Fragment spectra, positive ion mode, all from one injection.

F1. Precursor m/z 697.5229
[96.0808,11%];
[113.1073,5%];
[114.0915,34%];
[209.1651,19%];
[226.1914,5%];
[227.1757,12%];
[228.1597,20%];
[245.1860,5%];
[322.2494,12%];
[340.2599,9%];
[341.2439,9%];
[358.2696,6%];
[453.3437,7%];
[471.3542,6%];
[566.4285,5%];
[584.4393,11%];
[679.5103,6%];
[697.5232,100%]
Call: [M+H]+ of C36H68N6O7, probably NCCCCCC(=O)NCCCCCC(=O)NCCCCCC(=O)NCCCCCC(=O)NCCCCCC(=O)NCCCCCC(=O)O. Retention 4.6 min.
Structure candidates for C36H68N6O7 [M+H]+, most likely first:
NCCCCCC(=O)NCCCCCC(=O)NCCCCCC(=O)NCCCCCC(=O)NCCCCCC(=O)NCCCCCC(=O)O 0.79
other 0.21
Peak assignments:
96.0808 C6H10N+
113.1073 C6H13N2+
114.0915 C6H12NO+ from *C(=O)CCCCCN
209.1651 C12H21N2O+
226.1914 C12H24N3O+
227.1757 C12H23N2O2+ from *C(=O)CCCCCNC(=O)CCCCCN
228.1597 C12H22NO3+ from *CCCCCC(=O)NCCCCCC(=O)O
245.1860 C12H25N2O3+ from *NCCCCCC(=O)NCCCCCC(=O)O
322.2494 C18H32N3O2+
340.2599 C18H34N3O3+ from *C(=O)CCCCCNC(=O)CCCCCNC(=O)CCCCCN
358.2696 C18H36N3O4+ from *NCCCCCC(=O)NCCCCCC(=O)NCCCCCC(=O)O
453.3437 C24H45N4O4+ from *C(=O)CCCCCNC(=O)CCCCCNC(=O)CCCCCNC(=O)CCCCCN
471.3542 C24H47N4O5+ from *NCCCCCC(=O)NCCCCCC(=O)NCCCCCC(=O)NCCCCCC(=O)O
566.4285 C30H56N5O5+ loss of C6H13NO2
584.4393 C30H58N5O6+ loss of C6H11NO
679.5103 C36H67N6O6+ loss of H2O
697.5232 precursor

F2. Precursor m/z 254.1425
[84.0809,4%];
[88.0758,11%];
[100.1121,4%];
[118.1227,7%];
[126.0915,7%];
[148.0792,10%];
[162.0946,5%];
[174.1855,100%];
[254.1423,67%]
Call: Best ion formula, uncertain: C10H24NO4S+. Retention 3.7 min.
Structure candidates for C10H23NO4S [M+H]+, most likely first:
2-(dibutylamino)ethyl hydrogen sulfate, CCCCN(CCCC)CCOS(=O)(=O)O (in silico) 0.14
other 0.86
Peak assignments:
88.0758 C4H10NO+ loss of C6H14O3S
100.1121 C6H14N+ loss of C4H10O4S
118.1227 C6H16NO+ loss of C4H8O3S
126.0915 C7H12NO+ loss of C3H12O3S
148.0792 C6H14NOS+ loss of C4H10O3
162.0946 C7H16NOS+ loss of C3H8O3
174.1855 C10H24NO+ loss of SO3
254.1423 precursor

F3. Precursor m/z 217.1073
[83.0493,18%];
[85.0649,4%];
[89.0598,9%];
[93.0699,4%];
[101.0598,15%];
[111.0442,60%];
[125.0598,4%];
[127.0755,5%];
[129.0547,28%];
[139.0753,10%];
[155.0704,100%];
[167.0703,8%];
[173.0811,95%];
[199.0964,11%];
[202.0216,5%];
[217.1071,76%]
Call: Tentatively Lactone G (AA-DEG), O=C1CCCCC(=O)OCCOCCO1 or a related isomer (C10H16O5, [M+H]+). Retention 4.6 min.
Structure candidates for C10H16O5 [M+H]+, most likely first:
Lactone G (AA-DEG), O=C1CCCCC(=O)OCCOCCO1 0.44
other 0.56
Peak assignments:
83.0493 C5H7O+ loss of C5H10O4
89.0598 C4H9O2+ loss of C6H8O3
101.0598 C5H9O2+ loss of C5H8O3
111.0442 C6H7O2+ loss of C4H10O3
127.0755 C7H11O2+ loss of C3H6O3
129.0547 C6H9O3+ loss of C4H8O2
139.0753 C8H11O2+ loss of C2H6O3
155.0704 C8H11O3+ loss of C2H6O2
167.0703 C9H11O3+ loss of CH6O2
173.0811 C8H13O4+ loss of C2H4O
199.0964 C10H15O4+ loss of H2O
217.1071 precursor

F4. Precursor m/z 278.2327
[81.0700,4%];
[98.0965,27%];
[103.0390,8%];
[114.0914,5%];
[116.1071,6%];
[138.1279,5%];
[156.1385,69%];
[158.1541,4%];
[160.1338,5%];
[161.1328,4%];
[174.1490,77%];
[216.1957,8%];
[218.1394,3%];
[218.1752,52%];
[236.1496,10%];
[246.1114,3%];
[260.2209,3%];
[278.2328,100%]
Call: Formula candidates: C14H32NO4+, score 0.75. Under C14H32NO4+: assigned ions: 218.1752 C11H24NO3+, 216.1957 C12H26NO2+, 174.1490 C9H20NO2+, 161.1328 C12H17+, 160.1338 C8H18NO2+, 158.1541 C9H20NO+, 138.1279 C9H16N+, 116.1071 C6H14NO+, 114.0914 C6H12NO+, 103.0390 C4H7O3+, 98.0965 C6H12N+, 81.0700 C6H9+. Retention 3.8 min.

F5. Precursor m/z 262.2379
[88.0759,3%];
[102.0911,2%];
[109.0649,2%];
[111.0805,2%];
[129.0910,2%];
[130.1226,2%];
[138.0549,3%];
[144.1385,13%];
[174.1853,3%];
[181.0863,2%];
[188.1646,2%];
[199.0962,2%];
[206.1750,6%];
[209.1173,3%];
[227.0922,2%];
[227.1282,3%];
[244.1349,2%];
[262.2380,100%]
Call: C14H32NO3+; most likely C14H32NO3 as [M]+. No structure assigned. Retention 3.5 min.
Structure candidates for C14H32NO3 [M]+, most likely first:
CCCC[N+](CCO)(CCCC)CCOCCO (in silico) 0.10
other 0.90
Peak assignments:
88.0759 C4H10NO+ loss of C10H22O2
102.0911 C5H12NO+ loss of C9H20O2
109.0649 C7H9O+ loss of C7H23NO2
111.0805 C7H11O+ loss of C7H21NO2
129.0910 C7H13O2+ loss of C7H19NO
130.1226 C7H16NO+ loss of C7H16O2
144.1385 C8H18NO+ loss of C6H14O2
174.1853 C10H24NO+ loss of C4H8O2
188.1646 C10H22NO2+ loss of C4H10O
206.1750 C10H24NO3+ loss of C4H8
262.2380 precursor

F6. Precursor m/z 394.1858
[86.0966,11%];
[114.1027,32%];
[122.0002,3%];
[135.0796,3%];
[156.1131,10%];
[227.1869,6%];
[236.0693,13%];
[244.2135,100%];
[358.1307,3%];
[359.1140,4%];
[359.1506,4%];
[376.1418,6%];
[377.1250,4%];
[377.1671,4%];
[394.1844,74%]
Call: Best ion formula, uncertain: C20H28NO7+. This ion alone may not settle the call. Retention 3.8 min.

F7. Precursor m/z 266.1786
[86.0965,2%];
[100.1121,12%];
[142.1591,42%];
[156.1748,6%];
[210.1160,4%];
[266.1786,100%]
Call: C12H28NO3S+; most likely C12H27NO3S as [M+H]+. No structure assigned. Retention 3.5 min.
Peak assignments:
86.0965 C5H12N+ loss of C7H16O3S
100.1121 C6H14N+ loss of C6H14O3S
142.1591 C9H20N+ loss of C3H8O3S
156.1748 C10H22N+ loss of C2H6O3S
210.1160 C8H20NO3S+ loss of C4H8
266.1786 precursor

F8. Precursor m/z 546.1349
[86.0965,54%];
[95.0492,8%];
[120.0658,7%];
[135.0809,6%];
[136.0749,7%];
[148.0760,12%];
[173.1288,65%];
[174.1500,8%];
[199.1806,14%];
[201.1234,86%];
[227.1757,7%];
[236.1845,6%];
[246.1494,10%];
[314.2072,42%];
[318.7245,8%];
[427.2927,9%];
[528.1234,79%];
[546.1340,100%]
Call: Precursor loses H2O to 528.1234. Small ions: 173.1288 C8H17N2O2+, 135.0809 C9H11O+, 120.0658 C4H10NO3+, 95.0492 C6H7O+, 86.0965 C5H12N+. Possible markers: 86.0965 (leucine or isoleucine immonium). Retention 4.7 min.

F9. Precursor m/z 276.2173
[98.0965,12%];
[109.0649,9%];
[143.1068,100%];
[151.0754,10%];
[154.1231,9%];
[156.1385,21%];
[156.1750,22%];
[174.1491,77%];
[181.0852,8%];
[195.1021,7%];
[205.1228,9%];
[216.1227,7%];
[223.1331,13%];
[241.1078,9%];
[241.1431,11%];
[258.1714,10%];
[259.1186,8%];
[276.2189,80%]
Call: Best ion formula, uncertain: C14H30NO4+. Retention 3.9 min.
Peak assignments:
98.0965 C6H12N+ loss of C8H18O4
109.0649 C7H9O+ loss of C7H21NO3
143.1068 C8H15O2+ loss of C6H15NO2
151.0754 C9H11O2+ loss of C5H19NO2
156.1385 C9H18NO+ loss of C5H12O3
156.1750 C10H22N+ loss of C4H8O4
174.1491 C9H20NO2+ loss of C5H10O2
276.2189 precursor

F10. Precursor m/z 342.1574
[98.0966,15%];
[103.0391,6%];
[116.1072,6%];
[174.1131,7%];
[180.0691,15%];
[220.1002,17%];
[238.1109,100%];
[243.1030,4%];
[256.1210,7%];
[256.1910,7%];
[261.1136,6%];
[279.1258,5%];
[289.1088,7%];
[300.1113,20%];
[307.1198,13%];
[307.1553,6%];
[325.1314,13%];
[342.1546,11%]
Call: Formula candidates: C20H21N3NaO+, score 0.13; C16H25ClN3O3+, score 0.13. Precursor loses NH3 to 325.1314, H2O + NH3 to 307.1198, C3H6 to 300.1113. Small ions: 174.1131 C8H16NO3+, 116.1072 C6H14NO+, 103.0391 C4H7O3+, 98.0966 C6H12N+. Retention 3.7 min.

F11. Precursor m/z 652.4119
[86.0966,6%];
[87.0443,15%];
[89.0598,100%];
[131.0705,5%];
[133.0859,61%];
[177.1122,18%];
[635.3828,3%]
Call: Best ion formula, uncertain: C28H62NO15+. Likely class: Organooxygen compounds. Retention 4.8 min.
Peak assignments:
87.0443 C4H7O2+
89.0598 C4H9O2+
131.0705 C6H11O3+
133.0859 C6H13O3+
177.1122 C8H17O4+

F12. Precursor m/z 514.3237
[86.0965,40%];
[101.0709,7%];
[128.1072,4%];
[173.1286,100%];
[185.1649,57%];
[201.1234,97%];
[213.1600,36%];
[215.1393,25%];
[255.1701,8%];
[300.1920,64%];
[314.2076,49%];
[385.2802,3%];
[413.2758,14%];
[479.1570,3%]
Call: C24H44N5O7+; most likely C24H43N5O7 as [M+H]+. No structure assigned. Likely class: Carboxylic acids and derivatives. Retention 4.7 min.
Peak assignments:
86.0965 C5H12N+
101.0709 C4H9N2O+
173.1286 C8H17N2O2+
185.1649 C10H21N2O+
201.1234 C9H17N2O3+
213.1600 C11H21N2O2+
215.1393 C10H19N2O3+
255.1701 C13H23N2O3+
300.1920 C14H26N3O4+
314.2076 C15H28N3O4+
413.2758 C20H37N4O5+ loss of C4H7NO2

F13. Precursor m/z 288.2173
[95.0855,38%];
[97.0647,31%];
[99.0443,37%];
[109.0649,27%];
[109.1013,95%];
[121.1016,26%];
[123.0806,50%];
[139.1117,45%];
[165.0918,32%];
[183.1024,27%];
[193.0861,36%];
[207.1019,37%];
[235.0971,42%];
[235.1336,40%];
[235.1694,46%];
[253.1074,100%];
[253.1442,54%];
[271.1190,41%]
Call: C15H30NO4+; most likely C15H26O4 as [M+NH4]+. No structure assigned. This scan alone may not settle the call. Retention 4.3 min.
Peak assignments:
95.0855 C7H11+ loss of C8H19NO4
97.0647 C6H9O+ loss of C9H21NO3
99.0443 C5H7O2+ loss of C10H23NO2
109.0649 C7H9O+ loss of C8H21NO3
109.1013 C8H13+ loss of C7H17NO4
121.1016 C9H13+ loss of C6H17NO4
123.0806 C8H11O+ loss of C7H19NO3
139.1117 C9H15O+ loss of C6H15NO3
235.1694 C15H23O2+ loss of 2 H2O + NH3

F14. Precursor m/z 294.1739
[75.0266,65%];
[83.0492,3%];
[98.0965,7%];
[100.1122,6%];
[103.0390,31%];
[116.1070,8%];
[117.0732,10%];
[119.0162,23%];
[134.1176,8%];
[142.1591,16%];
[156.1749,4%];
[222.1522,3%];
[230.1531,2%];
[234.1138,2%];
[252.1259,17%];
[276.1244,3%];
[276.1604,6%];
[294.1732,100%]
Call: Formula candidates: C13H28NO4S+, score 0.82. Top candidate: [M+H]+ of C13H27NO4S. Under C13H28NO4S+: main product ions: 252.1259 C10H22NO4S+, 156.1749 C10H22N+, 142.1591 C9H20N+, 134.1176 C6H16NO2+, 119.0162 C4H7O2S+, 117.0732 C6H13S+, 116.1070 C6H14NO+, 103.0390 C4H7O3+, 100.1122 C6H14N+, 98.0965 C6H12N+, 75.0266 C3H7S+. Precursor loses C3H6 to 252.1259. Retention 3.9 min.

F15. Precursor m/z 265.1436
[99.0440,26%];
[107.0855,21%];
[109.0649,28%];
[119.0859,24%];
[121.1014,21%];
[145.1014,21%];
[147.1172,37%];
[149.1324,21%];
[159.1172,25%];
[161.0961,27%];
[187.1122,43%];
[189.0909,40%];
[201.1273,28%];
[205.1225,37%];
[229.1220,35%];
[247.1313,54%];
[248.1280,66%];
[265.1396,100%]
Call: Precursor loses 2 H2O to 229.1220, C2H4O2 to 205.1225, CH2O2 + H2O to 201.1273, C6H10O4 to 119.0859. Small ions: 159.1172 C12H15+, 149.1324 C11H17+, 147.1172 C11H15+, 145.1014 C11H13+, 121.1014 C9H13+, 119.0859 C9H11+, 109.0649 C7H9O+, 107.0855 C8H11+. Retention 4.3 min.

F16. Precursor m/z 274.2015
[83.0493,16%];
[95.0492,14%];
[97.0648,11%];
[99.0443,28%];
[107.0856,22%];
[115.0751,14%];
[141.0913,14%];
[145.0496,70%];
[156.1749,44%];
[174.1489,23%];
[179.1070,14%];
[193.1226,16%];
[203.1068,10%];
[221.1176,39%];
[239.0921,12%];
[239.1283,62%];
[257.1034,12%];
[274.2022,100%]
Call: Best ion formula, uncertain: C14H28NO4+. Retention 4.2 min.
Peak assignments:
83.0493 C5H7O+ loss of C9H21NO3
95.0492 C6H7O+ loss of C8H21NO3
97.0648 C6H9O+ loss of C8H19NO3
99.0443 C5H7O2+ loss of C9H21NO2
107.0856 C8H11+ loss of C6H17NO4
115.0751 C6H11O2+ loss of C8H17NO2
141.0913 C8H13O2+ loss of C6H15NO2
145.0496 C6H9O4+ loss of C8H19N
156.1749 C10H22N+ loss of C4H6O4
174.1489 C9H20NO2+ loss of C5H8O2
179.1070 C11H15O2+ loss of C3H13NO2
193.1226 C12H17O2+ loss of C2H11NO2
274.2022 precursor

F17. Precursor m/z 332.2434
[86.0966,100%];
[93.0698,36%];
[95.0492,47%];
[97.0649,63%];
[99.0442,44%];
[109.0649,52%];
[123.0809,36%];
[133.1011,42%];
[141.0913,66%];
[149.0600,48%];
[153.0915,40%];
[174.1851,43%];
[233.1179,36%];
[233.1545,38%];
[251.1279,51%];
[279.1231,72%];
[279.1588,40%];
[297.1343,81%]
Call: Best ion formula, uncertain: C17H34NO5+. Retention 4.5 min.
Peak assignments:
86.0966 C5H12N+
93.0698 C7H9+
95.0492 C6H7O+
97.0649 C6H9O+
99.0442 C5H7O2+
109.0649 C7H9O+
123.0809 C8H11O+
133.1011 C10H13+ loss of C7H21NO5
141.0913 C8H13O2+ loss of C9H21NO3
149.0600 C9H9O2+ loss of C8H25NO3
153.0915 C9H13O2+ loss of C8H21NO3
174.1851 C10H24NO+ loss of C7H10O4
233.1545 C15H21O2+ loss of C2H13NO3

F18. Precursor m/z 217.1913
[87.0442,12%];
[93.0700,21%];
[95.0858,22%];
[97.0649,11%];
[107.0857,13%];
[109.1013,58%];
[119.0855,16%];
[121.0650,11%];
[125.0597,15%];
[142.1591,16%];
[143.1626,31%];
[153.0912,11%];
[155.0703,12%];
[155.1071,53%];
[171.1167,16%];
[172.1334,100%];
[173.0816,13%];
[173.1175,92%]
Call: Possibly a dimer of the ion at 109.1013. Precursor loses C2H7N to 172.1334, C2H5NO2 to 142.1591. Small ions: 172.1334 C9H18NO2+, 142.1591 C9H20N+, 109.1013 C8H13+, 95.0858 C7H11+, 87.0442 C4H7O2+. Retention 4.2 min.

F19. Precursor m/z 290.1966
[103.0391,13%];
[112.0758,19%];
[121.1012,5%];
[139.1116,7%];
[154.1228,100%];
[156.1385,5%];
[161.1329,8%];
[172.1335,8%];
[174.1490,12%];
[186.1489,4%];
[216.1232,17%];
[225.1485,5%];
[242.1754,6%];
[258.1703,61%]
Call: Best ion formula, uncertain: C14H28NO5+. Retention 4.5 min.
Peak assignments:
103.0391 C4H7O3+ loss of C10H21NO2
112.0758 C6H10NO+ loss of C8H18O4
121.1012 C9H13+ loss of C5H15NO5
139.1116 C9H15O+ loss of C5H13NO4
154.1228 C9H16NO+ loss of C5H12O4
156.1385 C9H18NO+ loss of C5H10O4
161.1329 C12H17+ loss of C2H11NO5
172.1335 C9H18NO2+ loss of C5H10O3
174.1490 C9H20NO2+ loss of C5H8O3
216.1232 C10H18NO4+ loss of C4H10O
225.1485 C13H21O3+ loss of CH7NO2
242.1754 C13H24NO3+ loss of CH4O2
258.1703 C13H24NO4+ loss of CH4O

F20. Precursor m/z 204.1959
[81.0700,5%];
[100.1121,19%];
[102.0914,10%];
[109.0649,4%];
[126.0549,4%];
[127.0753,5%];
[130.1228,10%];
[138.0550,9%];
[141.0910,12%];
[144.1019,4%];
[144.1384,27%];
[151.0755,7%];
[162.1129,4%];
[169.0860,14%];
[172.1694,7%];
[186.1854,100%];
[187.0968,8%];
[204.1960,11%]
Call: Best ion formula, uncertain: C11H26NO2+. Retention 3.7 min.
Peak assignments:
81.0700 C6H9+ loss of C5H17NO2
100.1121 C6H14N+ loss of C5H12O2
102.0914 C5H12NO+ loss of C6H14O
130.1228 C7H16NO+ loss of C4H10O
144.1384 C8H18NO+ loss of C3H8O
172.1694 C10H22NO+ loss of CH4O
186.1854 C11H24NO+ loss of H2O
204.1960 precursor

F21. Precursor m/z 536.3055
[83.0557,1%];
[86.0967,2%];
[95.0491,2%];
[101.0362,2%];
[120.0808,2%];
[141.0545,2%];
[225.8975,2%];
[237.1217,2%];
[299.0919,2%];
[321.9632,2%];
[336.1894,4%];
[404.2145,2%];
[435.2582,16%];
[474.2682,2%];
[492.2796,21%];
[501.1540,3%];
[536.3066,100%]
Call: Best ion formula, uncertain: C24H43N5NaO7+. Retention 4.8 min.
Peak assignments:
86.0967 C5H12N+
95.0491 C6H7O+
120.0808 C8H10N+
141.0545 C7H9O3+
237.1217 C10H18N2NaO3+
435.2582 C20H36N4NaO5+ loss of C4H7NO2
474.2682 C22H37N5NaO5+ loss of C2H6O2
492.2796 C22H39N5NaO6+ loss of C2H4O
536.3066 precursor

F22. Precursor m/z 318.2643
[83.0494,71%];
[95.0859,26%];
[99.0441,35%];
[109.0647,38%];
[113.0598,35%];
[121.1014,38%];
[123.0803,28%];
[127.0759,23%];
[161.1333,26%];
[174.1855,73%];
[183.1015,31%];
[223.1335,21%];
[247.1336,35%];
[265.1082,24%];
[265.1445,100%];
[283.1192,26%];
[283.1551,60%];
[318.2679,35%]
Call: Small ions: 174.1855 C10H24NO+, 113.0598 C6H9O2+, 99.0441 C5H7O2+, 95.0859 C7H11+, 83.0494 C5H7O+. Retention 4.5 min.

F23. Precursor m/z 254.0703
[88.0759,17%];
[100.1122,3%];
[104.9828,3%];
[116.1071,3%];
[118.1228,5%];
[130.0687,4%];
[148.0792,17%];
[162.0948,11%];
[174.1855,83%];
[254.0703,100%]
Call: Small ions: 118.1228 C6H16NO+, 88.0759 C4H10NO+. Retention 3.9 min.

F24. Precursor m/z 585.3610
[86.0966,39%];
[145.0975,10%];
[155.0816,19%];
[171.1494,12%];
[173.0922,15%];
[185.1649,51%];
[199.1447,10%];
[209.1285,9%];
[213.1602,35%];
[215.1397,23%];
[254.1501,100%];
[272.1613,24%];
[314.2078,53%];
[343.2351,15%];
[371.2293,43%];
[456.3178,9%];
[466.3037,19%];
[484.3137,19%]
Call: C27H49N6O8+; most likely C27H48N6O8 as [M+H]+. No structure assigned. Retention 4.8 min.
Peak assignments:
86.0966 C5H12N+
145.0975 C6H13N2O2+
155.0816 C7H11N2O2+
171.1494 C9H19N2O+
173.0922 C7H13N2O3+
185.1649 C10H21N2O+
199.1447 C10H19N2O2+
209.1285 C11H17N2O2+
213.1602 C11H21N2O2+
215.1397 C10H19N2O3+
254.1501 C12H20N3O3+
272.1613 C12H22N3O4+
314.2078 C15H28N3O4+
343.2351 C16H31N4O4+
371.2293 C17H31N4O5+
456.3178 C22H42N5O5+ loss of C5H7NO3
466.3037 C23H40N5O5+ loss of C4H9NO3
484.3137 C23H42N5O6+ loss of C4H7NO2

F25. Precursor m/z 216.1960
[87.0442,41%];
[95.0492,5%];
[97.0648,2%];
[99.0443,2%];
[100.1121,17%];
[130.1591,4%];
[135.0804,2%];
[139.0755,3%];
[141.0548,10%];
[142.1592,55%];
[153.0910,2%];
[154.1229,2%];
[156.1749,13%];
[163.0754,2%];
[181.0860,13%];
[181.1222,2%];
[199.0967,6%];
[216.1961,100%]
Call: C12H26NO2+; most likely C12H25NO2 as [M+H]+. No structure assigned. Retention 4.1 min.
Structure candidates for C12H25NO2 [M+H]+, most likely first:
2-(dibutylamino)ethyl acetate, CCCCN(CCCC)CCOC(C)=O (in silico) 0.19
other 0.81
Peak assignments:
87.0442 C4H7O2+ loss of C8H19N
95.0492 C6H7O+ loss of C6H19NO
100.1121 C6H14N+ loss of C6H12O2
130.1591 C8H20N+ loss of C4H6O2
142.1592 C9H20N+ loss of C3H6O2
156.1749 C10H22N+ loss of C2H4O2
216.1961 precursor

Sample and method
Source given for the study: environmental samples
Acquired on: Q Exactive
Preparation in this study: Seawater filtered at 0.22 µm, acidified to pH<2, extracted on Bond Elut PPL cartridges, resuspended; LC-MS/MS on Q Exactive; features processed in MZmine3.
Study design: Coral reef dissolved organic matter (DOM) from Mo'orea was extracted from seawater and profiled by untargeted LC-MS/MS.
Setting: coral reef, Mo'orea
Method: Q Exactive LC-MS/MS, PPL extract
Material: seawater DOM (PPL extract)
Dataset: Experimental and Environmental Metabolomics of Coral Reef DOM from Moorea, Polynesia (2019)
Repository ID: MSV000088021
